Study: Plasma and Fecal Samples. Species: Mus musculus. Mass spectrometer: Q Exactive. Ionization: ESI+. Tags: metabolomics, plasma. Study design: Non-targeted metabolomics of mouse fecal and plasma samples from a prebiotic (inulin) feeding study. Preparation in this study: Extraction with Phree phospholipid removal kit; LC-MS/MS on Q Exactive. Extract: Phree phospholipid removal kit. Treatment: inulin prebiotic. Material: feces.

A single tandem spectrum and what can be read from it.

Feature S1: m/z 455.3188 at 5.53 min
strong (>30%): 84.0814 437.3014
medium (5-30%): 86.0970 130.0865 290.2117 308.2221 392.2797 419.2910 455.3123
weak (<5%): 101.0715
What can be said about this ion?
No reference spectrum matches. Formula: undetermined. Fragments with one fitting formula: 130.0865 C6H12NO2+, 86.0970 C5H12N+, 84.0814 C5H10N+.
